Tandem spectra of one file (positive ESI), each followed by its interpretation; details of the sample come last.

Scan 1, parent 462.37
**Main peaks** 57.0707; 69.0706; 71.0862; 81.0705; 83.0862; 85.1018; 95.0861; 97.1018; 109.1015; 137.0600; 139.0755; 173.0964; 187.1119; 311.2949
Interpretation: By mass alone: 139.0755 C8H11O2+, 137.0600 C8H9O2+, 109.1015 C8H13+, 95.0861 C7H11+. Observed at 509 s.

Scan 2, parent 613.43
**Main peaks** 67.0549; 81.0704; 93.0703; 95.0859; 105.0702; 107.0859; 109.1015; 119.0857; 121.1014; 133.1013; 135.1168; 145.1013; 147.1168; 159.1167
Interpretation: By mass alone: 159.1167 C12H15+, 147.1168 C11H15+, 145.1013 C11H13+, 119.0857 C9H11+, 109.1015 C8H13+, 107.0859 C8H11+, 105.0702 C8H9+, 95.0859 C7H11+, 93.0703 C7H9+, 81.0704 C6H9+. Observed at 509 s.

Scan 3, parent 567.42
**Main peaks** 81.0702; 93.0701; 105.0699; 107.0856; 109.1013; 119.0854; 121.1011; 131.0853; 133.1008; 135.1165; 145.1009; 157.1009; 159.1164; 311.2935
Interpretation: By mass alone: 157.1009 C12H13+, 145.1009 C11H13+, 131.0853 C10H11+, 119.0854 C9H11+, 109.1013 C8H13+, 107.0856 C8H11+, 105.0699 C8H9+, 93.0701 C7H9+, 81.0702 C6H9+. Observed at 511 s.

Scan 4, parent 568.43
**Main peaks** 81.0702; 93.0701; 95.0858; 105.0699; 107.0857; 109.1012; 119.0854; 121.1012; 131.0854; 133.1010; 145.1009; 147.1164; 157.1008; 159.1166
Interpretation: By mass alone: 159.1166 C12H15+, 157.1008 C12H13+, 145.1009 C11H13+, 131.0854 C10H11+, 119.0854 C9H11+, 109.1012 C8H13+, 107.0857 C8H11+, 105.0699 C8H9+, 95.0858 C7H11+, 93.0701 C7H9+, 81.0702 C6H9+. Observed at 511 s.

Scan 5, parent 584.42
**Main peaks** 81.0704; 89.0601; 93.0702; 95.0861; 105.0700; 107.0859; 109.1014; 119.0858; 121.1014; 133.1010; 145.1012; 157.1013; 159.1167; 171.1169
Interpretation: By mass alone: 171.1169 C13H15+, 159.1167 C12H15+, 157.1013 C12H13+, 145.1012 C11H13+, 119.0858 C9H11+, 109.1014 C8H13+, 107.0859 C8H11+, 105.0700 C8H9+, 95.0861 C7H11+, 93.0702 C7H9+, 89.0601 C4H9O2+. Commonly read as 89.0601 (polyethylene glycol unit), though other structures fit. Observed at 511 s.

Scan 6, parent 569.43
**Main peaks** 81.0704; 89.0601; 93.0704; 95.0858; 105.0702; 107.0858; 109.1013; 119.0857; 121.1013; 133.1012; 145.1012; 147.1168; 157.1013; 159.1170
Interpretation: By mass alone: 159.1170 C12H15+, 157.1013 C12H13+, 147.1168 C11H15+, 145.1012 C11H13+, 119.0857 C9H11+, 109.1013 C8H13+, 107.0858 C8H11+, 105.0702 C8H9+, 95.0858 C7H11+, 93.0704 C7H9+, 89.0601 C4H9O2+, 81.0704 C6H9+. Commonly read as 89.0601 (polyethylene glycol unit), though other structures fit. Observed at 511 s.

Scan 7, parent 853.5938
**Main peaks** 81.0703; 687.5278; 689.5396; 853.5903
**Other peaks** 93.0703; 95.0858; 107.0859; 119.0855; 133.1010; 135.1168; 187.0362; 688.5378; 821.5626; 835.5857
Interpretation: By mass alone: 119.0855 C9H11+, 107.0859 C8H11+, 95.0858 C7H11+, 93.0703 C7H9+, 81.0703 C6H9+. Observed at 512 s.

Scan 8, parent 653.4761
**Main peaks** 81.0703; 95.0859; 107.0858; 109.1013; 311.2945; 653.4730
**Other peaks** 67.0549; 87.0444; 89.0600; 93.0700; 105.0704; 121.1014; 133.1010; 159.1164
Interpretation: By mass alone: 109.1013 C8H13+, 107.0858 C8H11+, 105.0704 C8H9+, 95.0859 C7H11+, 93.0700 C7H9+, 89.0600 C4H9O2+, 87.0444 C4H7O2+, 81.0703 C6H9+. Observed at 512 s.

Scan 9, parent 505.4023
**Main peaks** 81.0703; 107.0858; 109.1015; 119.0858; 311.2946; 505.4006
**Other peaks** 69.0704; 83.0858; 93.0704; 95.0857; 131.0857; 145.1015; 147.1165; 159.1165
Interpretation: By mass alone: 159.1165 C12H15+, 147.1165 C11H15+, 145.1015 C11H13+, 131.0857 C10H11+, 119.0858 C9H11+, 109.1015 C8H13+, 107.0858 C8H11+, 95.0857 C7H11+, 93.0704 C7H9+, 83.0858 C6H11+, 81.0703 C6H9+. Observed at 513 s.

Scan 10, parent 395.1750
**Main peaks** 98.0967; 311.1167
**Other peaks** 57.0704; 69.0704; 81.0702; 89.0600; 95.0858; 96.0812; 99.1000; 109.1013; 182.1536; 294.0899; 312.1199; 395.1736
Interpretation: By mass alone: 98.0967 C6H12N+. Observed at 514 s.

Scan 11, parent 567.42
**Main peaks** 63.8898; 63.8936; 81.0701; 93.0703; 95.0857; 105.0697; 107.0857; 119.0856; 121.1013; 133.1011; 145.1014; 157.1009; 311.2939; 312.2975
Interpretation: By mass alone: 157.1009 C12H13+, 145.1014 C11H13+, 119.0856 C9H11+, 107.0857 C8H11+, 105.0697 C8H9+, 95.0857 C7H11+, 93.0703 C7H9+, 81.0701 C6H9+. Observed at 514 s.

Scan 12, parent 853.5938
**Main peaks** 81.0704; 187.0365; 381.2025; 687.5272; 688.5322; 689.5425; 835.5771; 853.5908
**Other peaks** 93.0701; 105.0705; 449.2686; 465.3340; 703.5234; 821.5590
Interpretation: By mass alone: 93.0701 C7H9+. Observed at 515 s.

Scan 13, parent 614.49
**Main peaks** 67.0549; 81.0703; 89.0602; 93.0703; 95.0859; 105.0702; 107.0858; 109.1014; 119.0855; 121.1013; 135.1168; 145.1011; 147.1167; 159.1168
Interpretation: By mass alone: 159.1168 C12H15+, 147.1167 C11H15+, 145.1011 C11H13+, 119.0855 C9H11+, 109.1014 C8H13+, 107.0858 C8H11+, 105.0702 C8H9+, 95.0859 C7H11+, 93.0703 C7H9+, 89.0602 C4H9O2+, 81.0703 C6H9+. Commonly read as 89.0602 (polyethylene glycol unit), though other structures fit. Observed at 515 s.

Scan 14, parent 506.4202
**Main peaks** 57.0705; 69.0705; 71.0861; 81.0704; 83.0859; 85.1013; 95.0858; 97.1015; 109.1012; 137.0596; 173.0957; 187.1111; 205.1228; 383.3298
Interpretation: By mass alone: 173.0957 C12H13O+, 109.1012 C8H13+, 97.1015 C7H13+, 95.0858 C7H11+, 85.1013 C6H13+, 83.0859 C6H11+, 81.0704 C6H9+. Observed at 516 s.

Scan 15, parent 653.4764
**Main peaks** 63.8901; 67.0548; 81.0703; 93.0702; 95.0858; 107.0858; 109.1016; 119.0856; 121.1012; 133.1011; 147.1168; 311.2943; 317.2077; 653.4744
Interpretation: By mass alone: 147.1168 C11H15+, 119.0856 C9H11+, 109.1016 C8H13+, 107.0858 C8H11+, 95.0858 C7H11+, 93.0702 C7H9+, 81.0703 C6H9+. Observed at 516 s.

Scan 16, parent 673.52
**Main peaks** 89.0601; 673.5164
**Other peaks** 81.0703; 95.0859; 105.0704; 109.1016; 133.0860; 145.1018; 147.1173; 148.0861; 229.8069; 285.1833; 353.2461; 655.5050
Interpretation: By mass alone: 147.1173 C11H15+, 109.1016 C8H13+, 105.0704 C8H9+, 95.0859 C7H11+, 89.0601 C4H9O2+, 81.0703 C6H9+. Commonly read as 89.0601 (polyethylene glycol unit), though other structures fit. Observed at 518 s.

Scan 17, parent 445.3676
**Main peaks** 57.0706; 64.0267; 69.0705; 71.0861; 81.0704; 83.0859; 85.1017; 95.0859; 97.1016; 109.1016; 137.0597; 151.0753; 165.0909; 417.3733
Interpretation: By mass alone: 137.0597 C8H9O2+, 109.1016 C8H13+, 97.1016 C7H13+, 95.0859 C7H11+, 85.1017 C6H13+, 83.0859 C6H11+, 81.0704 C6H9+. Observed at 518 s.

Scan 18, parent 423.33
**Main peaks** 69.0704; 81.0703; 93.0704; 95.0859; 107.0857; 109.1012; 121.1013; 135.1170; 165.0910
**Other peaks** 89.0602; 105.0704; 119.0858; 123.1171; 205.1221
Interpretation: By mass alone: 165.0910 C10H13O2+, 123.1171 C9H15+, 119.0858 C9H11+, 109.1012 C8H13+, 107.0857 C8H11+, 105.0704 C8H9+, 95.0859 C7H11+, 93.0704 C7H9+, 89.0602 C4H9O2+, 81.0703 C6H9+, 69.0704 C5H9+. Observed at 518 s.

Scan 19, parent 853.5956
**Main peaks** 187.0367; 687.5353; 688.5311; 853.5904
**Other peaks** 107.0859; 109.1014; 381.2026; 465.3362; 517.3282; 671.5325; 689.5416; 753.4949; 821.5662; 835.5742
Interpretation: By mass alone: 109.1014 C8H13+, 107.0859 C8H11+. Observed at 519 s.

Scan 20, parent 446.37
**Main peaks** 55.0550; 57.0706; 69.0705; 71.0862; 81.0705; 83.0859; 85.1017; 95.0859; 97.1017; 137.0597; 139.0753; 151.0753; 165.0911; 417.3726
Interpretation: By mass alone: 165.0911 C10H13O2+, 137.0597 C8H9O2+, 97.1017 C7H13+, 95.0859 C7H11+, 85.1017 C6H13+, 83.0859 C6H11+. Observed at 519 s.

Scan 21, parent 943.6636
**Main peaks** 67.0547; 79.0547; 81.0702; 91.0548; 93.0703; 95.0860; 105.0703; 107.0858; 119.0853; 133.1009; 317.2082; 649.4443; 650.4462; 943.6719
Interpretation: By mass alone: 119.0853 C9H11+, 107.0858 C8H11+, 105.0703 C8H9+, 95.0860 C7H11+, 93.0703 C7H9+, 81.0702 C6H9+, 79.0547 C6H7+, 67.0547 C5H7+. Observed at 519 s.

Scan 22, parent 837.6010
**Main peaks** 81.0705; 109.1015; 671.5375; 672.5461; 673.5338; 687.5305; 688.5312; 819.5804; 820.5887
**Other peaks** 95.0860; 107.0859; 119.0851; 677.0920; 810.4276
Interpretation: By mass alone: 119.0851 C9H11+, 109.1015 C8H13+, 107.0859 C8H11+, 95.0860 C7H11+. Observed at 519 s.

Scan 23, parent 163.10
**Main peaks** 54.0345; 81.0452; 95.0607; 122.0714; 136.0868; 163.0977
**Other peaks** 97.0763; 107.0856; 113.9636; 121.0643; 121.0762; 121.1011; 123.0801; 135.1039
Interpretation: By mass alone: 123.0801 C8H11O+, 107.0856 C8H11+, 95.0607 C5H7N2+, 81.0452 C4H5N2+. Observed at 520 s.

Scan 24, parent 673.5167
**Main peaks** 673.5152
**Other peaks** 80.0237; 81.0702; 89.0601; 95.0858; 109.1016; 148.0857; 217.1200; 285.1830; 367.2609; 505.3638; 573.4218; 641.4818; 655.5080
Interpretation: By mass alone: 109.1016 C8H13+, 95.0858 C7H11+, 89.0601 C4H9O2+, 81.0702 C6H9+. Commonly read as 89.0601 (polyethylene glycol unit), though other structures fit. Observed at 521 s.

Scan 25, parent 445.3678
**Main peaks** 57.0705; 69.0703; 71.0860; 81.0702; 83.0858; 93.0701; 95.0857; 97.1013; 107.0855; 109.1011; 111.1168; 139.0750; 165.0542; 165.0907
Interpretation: By mass alone: 111.1168 C8H15+, 109.1011 C8H13+, 107.0855 C8H11+, 97.1013 C7H13+, 95.0857 C7H11+, 93.0701 C7H9+, 83.0858 C6H11+, 81.0702 C6H9+, 71.0860 C5H11+, 69.0703 C5H9+. Observed at 522 s.

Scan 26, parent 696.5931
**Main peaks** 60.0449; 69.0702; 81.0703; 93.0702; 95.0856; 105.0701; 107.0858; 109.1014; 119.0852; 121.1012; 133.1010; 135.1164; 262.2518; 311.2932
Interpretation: By mass alone: 119.0852 C9H11+, 109.1014 C8H13+, 107.0858 C8H11+, 105.0701 C8H9+, 95.0856 C7H11+, 93.0702 C7H9+, 81.0703 C6H9+, 69.0702 C5H9+. Observed at 522 s.

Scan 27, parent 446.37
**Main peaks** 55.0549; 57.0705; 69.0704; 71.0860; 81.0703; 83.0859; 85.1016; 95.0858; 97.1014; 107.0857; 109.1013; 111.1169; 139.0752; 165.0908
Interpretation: By mass alone: 111.1169 C8H15+, 109.1013 C8H13+, 107.0857 C8H11+, 97.1014 C7H13+, 95.0858 C7H11+, 85.1016 C6H13+, 83.0859 C6H11+, 81.0703 C6H9+, 71.0860 C5H11+. Observed at 523 s.

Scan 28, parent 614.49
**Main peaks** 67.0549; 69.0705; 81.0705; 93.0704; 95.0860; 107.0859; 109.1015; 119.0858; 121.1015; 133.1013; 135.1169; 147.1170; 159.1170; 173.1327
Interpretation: By mass alone: 173.1327 C13H17+, 159.1170 C12H15+, 147.1170 C11H15+, 119.0858 C9H11+, 109.1015 C8H13+, 107.0859 C8H11+, 95.0860 C7H11+, 93.0704 C7H9+. Observed at 523 s.

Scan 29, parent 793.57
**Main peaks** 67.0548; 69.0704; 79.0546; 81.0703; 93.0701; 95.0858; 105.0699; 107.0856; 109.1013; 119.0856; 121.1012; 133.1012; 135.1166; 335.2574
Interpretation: By mass alone: 119.0856 C9H11+, 109.1013 C8H13+, 107.0856 C8H11+, 105.0699 C8H9+, 95.0858 C7H11+, 93.0701 C7H9+, 81.0703 C6H9+, 79.0546 C6H7+, 69.0704 C5H9+. Observed at 523 s.

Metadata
Sample origin: Euphorbiaceae
Acquired on: Q-Exactive Plus
Preparation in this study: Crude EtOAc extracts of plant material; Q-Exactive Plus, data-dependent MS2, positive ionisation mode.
Method: Q-Exactive Plus, ddMS2, positive mode
Setting: New Caledonia
Extract: ethyl acetate
Material: plant crude extract
Project: New Caledonian Euphorbiaceae part1
Keywords: euphorbiaceae, new-caledonia
